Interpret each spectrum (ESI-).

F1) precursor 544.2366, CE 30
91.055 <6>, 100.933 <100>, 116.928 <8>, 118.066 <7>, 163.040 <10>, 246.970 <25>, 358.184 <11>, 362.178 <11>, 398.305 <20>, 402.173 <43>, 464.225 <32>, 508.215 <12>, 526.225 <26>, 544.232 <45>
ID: Neutral losses: H2O to 526.225, 2 H2O to 508.215. Low-mass fragments fit 118.066 C8H8N-, 91.055 C7H7-. tR 346 s.

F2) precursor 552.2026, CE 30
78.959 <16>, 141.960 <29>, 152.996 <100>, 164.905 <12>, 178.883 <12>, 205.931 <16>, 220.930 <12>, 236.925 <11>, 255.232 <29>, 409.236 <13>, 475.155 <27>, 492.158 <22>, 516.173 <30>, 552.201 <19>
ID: Formula candidates: C23H39NO10PS-, score 0.10. tR 339 s.

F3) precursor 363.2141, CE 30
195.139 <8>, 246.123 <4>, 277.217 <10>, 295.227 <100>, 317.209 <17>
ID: Ion formula probably C19H32NaO5-. Another ion of the same compound would help confirm this. Estimated probability 0.67. tR 342 s.
Assigned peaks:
  317.209: C18H30NaO3- loss of CH2O2
  295.227: C18H31O3- loss of CHNaO2
  277.217: C18H29O2- loss of CH3NaO3
  195.139: C12H19O2-

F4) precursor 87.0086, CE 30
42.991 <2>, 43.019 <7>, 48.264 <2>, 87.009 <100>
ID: The ion is C3H3O3-. A better scan would help confirm this. Estimated probability 0.98. tR 339 s.
Assigned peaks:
  87.009: C3H3O3- (precursor)
  43.019: C2H3O- loss of CO2

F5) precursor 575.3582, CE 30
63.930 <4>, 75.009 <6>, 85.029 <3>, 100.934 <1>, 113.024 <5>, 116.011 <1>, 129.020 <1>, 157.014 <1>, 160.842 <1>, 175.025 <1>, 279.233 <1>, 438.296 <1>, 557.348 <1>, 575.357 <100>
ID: Ion formula probably C33H51O8-. Class: Steroids and steroid derivatives. Estimated probability 0.66. tR 339 s.
Assigned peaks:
  575.357: C33H51O8- (precursor)
  557.348: C33H49O7- loss of H2O
  279.233: C18H31O2-
  175.025: C6H7O6-
  157.014: C6H5O5-
  129.020: C5H5O4-
  113.024: C5H5O3-
  85.029: C4H5O2-
  75.009: C2H3O3-
Possible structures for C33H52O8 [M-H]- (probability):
  calcidiol 3-O-(beta-glucuronide), C=C1CCC(OC2OC(C(=O)O)C(O)C(O)C2O)CC1=CC=C1CCCC2(C)C1CCC2C(C)CCCC(C)(C)O, p=24%
  calcidiol 25-O-(beta-glucuronide), C=C1CCC(O)CC1=CC=C1CCCC2(C)C1CCC2C(C)CCCC(C)(C)OC1OC(C(=O)O)C(O)C(O)C1O, p=17%
  C=C1CC(O)CCC1=CC=C1CCCC2(C)C1CCC2C(C)CCCC(C)(C)OC1OC(C(=O)O)C(O)C(O)C1O, p=5%
  other, p=54%

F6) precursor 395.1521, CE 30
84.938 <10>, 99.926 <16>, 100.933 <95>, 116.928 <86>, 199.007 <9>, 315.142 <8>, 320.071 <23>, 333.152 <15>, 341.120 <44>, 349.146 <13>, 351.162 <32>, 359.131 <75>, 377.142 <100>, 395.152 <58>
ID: Neutral losses: H2O to 377.142, 2 H2O to 359.131, CO2 to 351.162, 3 H2O to 341.120. tR 341 s.

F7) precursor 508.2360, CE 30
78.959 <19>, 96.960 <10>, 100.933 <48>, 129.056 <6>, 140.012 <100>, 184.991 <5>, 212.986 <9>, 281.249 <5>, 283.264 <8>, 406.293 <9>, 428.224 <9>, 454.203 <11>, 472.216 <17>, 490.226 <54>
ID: Neutral losses: H2O to 490.226, 2 H2O to 472.216. Low-mass fragments fit 129.056 C6H9O3-. tR 344 s.

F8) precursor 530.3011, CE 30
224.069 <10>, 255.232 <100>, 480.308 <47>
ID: Probably LPC 16:0, C24H50NO7P, as [M+Cl]-. Estimated probability 0.85. tR 341 s.
Assigned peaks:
  255.232: C16H31O2-

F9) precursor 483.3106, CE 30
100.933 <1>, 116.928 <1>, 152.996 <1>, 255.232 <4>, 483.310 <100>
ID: Ion formula probably C30H43O5-. Another ion of the same compound would help confirm this. Estimated probability 0.84. tR 344 s.
Assigned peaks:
  483.310: C30H43O5- (precursor)
  255.232: C16H31O2-

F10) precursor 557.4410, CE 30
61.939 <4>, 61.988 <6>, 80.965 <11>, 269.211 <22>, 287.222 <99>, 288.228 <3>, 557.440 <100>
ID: Ion formula probably C32H61O7-. Class: Fatty Acyls. Estimated probability 0.87. tR 342 s.
Assigned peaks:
  557.440: C32H61O7- (precursor)
  287.222: C16H31O4-
  269.211: C16H29O3-

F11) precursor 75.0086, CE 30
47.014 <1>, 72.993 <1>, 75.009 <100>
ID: The ion is C2H3O3-. A better scan would help confirm this. tR 345 s.

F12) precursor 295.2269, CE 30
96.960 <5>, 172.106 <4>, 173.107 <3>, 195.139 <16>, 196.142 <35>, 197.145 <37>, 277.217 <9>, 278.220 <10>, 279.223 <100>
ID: The ion is C18H31O3-. Possibly formed in the source. Some main peaks are unassigned, so the spectrum may be mixed. tR 341 s.

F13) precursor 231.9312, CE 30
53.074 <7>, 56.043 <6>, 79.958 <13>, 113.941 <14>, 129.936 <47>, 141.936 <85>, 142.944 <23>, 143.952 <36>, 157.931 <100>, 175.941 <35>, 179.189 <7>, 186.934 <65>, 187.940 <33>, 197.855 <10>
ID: Reads as inorganic or metal-containing ion. Estimated probability 0.80. tR 338 s.

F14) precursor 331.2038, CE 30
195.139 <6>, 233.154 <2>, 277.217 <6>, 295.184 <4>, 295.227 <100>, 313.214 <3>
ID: A weak lead: FA 18:2;O, C18H32O3, [M+Cl]-. Estimated probability 0.58. tR 341 s.
Assigned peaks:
  295.227: C18H31O3- loss of HCl
  277.217: C18H29O2- loss of H3ClO
  195.139: C12H19O2-

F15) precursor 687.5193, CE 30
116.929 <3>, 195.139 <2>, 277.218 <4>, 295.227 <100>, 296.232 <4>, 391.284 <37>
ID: Ion formula probably C42H71O7-. Another ion of the same compound would help confirm this. Estimated probability 0.67. tR 342 s.
Assigned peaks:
  391.284: C24H39O4-
  295.227: C18H31O3-
  277.218: C18H29O2-

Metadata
Sample origin: Mus musculus
Mass spectrometer: Thermo Orbitrap Exploris 120
Sample: material: ileal contents; time: 8 weeks; extract: 80% methanol-water; treatment: sodium fluoride (gavage); dose: 24 mg/kg; strain: C57BL/6J
Data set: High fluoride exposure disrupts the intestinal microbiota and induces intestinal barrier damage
